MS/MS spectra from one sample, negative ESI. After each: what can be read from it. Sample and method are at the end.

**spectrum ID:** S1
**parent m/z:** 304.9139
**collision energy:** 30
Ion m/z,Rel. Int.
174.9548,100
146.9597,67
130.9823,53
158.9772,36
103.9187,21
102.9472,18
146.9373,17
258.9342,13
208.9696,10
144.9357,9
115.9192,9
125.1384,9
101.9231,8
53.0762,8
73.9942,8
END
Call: Likely inorganic or metal-containing ion. tR 34.3 min.

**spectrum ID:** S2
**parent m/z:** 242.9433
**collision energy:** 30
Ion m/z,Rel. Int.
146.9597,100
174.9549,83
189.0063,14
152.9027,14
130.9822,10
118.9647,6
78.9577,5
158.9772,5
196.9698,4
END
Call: Likely inorganic or metal-containing ion. A better scan would help confirm this. tR 34.3 min.

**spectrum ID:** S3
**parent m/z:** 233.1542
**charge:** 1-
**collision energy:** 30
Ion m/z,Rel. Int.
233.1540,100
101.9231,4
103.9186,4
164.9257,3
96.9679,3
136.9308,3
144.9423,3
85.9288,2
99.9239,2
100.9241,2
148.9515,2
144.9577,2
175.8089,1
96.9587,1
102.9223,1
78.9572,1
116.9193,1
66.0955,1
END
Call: Likely inorganic or metal-containing ion. tR 34.5 min.

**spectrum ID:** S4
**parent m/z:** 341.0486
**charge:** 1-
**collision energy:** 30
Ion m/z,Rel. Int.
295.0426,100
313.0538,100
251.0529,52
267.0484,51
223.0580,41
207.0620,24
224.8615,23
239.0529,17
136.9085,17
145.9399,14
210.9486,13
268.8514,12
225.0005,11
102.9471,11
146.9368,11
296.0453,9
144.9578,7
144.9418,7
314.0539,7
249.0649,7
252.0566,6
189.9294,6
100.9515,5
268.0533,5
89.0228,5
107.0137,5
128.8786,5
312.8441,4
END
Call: Mass differences fit CO to 313.0538, C2H2O3 to 267.0484. tR 34.6 min.

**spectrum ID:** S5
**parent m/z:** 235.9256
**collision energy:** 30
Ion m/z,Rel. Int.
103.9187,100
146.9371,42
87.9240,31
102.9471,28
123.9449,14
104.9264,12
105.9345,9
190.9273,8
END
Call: Likely inorganic or metal-containing ion. tR 34.7 min.

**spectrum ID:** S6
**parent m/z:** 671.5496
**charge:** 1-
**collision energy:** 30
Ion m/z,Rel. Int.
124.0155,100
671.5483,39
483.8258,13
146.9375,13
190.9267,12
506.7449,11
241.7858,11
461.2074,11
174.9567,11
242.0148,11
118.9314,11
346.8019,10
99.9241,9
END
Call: Likely inorganic or metal-containing ion. tR 34.8 min.

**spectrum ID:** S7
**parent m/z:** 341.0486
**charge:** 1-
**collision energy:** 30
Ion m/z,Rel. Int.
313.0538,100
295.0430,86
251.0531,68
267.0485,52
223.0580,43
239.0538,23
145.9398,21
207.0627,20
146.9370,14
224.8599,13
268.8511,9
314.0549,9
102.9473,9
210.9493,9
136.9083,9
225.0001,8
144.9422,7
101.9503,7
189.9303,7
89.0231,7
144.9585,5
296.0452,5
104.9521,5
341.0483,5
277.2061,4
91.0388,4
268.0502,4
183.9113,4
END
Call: Mass differences fit CO to 313.0538, CH2O2 to 295.0430, C2H2O3 to 267.0485. Candidate ion formulas, none certain: C10H17N2O7S2- (score 0.15, explains 59%). tR 34.8 min.

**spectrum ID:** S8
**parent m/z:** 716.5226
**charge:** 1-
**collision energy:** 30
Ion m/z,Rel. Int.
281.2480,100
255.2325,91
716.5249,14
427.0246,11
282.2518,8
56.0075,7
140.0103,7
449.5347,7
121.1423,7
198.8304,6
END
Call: Ion formula C39H75NO8P-; adduct and structure open. tR 34.9 min.

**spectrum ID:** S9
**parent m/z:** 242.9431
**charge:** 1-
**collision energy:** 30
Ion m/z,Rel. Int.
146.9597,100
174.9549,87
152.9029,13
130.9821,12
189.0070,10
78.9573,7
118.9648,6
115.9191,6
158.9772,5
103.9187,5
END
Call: Likely inorganic or metal-containing ion. A better scan would help confirm this. tR 34.9 min.

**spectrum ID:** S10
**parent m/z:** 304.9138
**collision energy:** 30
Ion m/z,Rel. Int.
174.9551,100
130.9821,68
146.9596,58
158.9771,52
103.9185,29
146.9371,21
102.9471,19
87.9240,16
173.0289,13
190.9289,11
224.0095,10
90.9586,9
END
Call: Likely inorganic or metal-containing ion. tR 34.9 min.

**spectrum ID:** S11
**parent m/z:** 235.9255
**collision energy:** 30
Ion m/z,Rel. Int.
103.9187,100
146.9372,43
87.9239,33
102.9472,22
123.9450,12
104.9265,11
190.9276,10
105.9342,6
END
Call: Likely inorganic or metal-containing ion. tR 35.0 min.

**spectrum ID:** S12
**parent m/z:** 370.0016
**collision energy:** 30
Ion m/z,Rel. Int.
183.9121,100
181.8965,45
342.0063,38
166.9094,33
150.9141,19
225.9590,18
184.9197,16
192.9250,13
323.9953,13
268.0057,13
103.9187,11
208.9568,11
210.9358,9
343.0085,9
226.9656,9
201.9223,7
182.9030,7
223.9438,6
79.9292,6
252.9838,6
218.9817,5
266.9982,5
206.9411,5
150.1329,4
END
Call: Likely inorganic or metal-containing ion. tR 35.0 min.

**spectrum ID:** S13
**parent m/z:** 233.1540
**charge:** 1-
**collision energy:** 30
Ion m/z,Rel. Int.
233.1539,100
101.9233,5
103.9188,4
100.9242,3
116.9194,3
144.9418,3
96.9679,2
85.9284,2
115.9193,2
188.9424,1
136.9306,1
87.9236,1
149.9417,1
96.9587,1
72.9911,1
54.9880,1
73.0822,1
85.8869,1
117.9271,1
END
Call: Likely inorganic or metal-containing ion. tR 35.0 min.

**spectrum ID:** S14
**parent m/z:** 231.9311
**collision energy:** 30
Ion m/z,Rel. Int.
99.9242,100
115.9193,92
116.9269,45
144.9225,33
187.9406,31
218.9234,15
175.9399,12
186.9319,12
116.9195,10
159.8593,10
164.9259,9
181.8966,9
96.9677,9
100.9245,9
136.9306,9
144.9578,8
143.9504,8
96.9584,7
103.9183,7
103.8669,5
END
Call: Likely inorganic or metal-containing ion. tR 35.2 min.

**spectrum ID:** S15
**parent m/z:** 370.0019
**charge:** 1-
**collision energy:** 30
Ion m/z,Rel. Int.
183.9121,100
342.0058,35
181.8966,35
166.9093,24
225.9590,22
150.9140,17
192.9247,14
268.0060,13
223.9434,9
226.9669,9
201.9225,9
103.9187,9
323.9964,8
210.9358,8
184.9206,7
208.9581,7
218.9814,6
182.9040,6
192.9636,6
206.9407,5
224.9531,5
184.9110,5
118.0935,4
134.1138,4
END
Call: Likely inorganic or metal-containing ion. tR 35.3 min.

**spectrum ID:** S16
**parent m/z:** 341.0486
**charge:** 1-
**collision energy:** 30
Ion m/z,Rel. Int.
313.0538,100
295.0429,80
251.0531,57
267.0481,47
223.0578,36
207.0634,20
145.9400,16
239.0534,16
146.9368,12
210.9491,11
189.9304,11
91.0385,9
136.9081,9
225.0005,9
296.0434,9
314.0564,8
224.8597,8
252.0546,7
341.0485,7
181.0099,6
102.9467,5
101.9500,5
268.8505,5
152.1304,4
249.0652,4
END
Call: Mass differences fit CO to 313.0538, CH2O2 to 295.0429, C2H2O3 to 267.0481. tR 35.4 min.

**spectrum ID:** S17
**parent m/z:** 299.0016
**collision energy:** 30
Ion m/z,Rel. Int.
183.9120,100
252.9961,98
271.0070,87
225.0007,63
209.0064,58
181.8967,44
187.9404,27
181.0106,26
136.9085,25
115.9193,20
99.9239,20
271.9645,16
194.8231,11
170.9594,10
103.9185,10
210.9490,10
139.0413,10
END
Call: Mass differences fit CO to 271.0070, CH2O2 to 252.9961. tR 35.4 min.

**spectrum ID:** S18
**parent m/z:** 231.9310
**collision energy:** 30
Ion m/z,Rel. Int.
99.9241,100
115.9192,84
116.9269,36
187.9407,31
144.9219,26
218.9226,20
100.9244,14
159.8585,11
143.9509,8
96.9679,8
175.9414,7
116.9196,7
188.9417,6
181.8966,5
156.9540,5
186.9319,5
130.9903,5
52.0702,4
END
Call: Likely inorganic or metal-containing ion. tR 35.5 min.

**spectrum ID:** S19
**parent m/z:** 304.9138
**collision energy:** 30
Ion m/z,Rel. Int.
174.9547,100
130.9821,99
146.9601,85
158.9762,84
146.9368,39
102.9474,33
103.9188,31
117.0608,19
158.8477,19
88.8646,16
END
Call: Likely inorganic or metal-containing ion. tR 35.5 min.

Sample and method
Species named by the depositors: Reticulitermes speratus
Acquired on: Q Exactive
This injection: sex: male; organism: Reticulitermes speratus; isolate: PKMC_MT548; tissue: Primary king midgut content
